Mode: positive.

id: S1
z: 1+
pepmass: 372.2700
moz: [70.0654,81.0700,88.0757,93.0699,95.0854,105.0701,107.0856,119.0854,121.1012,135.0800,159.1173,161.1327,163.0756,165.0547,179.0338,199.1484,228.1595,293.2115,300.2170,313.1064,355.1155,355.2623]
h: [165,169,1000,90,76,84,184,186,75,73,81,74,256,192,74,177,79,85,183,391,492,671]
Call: Small ions: 119.0854 C9H11+, 107.0856 C8H11+, 88.0757 C4H10NO+, 81.0700 C6H9+, 70.0654 C4H8N+. Possible markers: 70.0654 (proline immonium). Elutes at 3.8 min.

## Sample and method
Organism: Mus musculus
MS platform: Q Exactive
Preparation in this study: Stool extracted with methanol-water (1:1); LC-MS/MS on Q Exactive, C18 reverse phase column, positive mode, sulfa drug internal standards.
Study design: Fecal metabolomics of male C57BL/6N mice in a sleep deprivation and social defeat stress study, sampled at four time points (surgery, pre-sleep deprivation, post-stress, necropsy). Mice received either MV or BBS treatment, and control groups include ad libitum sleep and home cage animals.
Time: surgery
Extract: methanol-water (1:1)
Strain: C57BL/6N
Sleep: sleep deprivation
Treatment: BBS (control)
Method: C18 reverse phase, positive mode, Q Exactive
Latitude and longitude as deposited: 42.06 N, 87.67 W
Material: stool
Title: ONR Primary - Stool
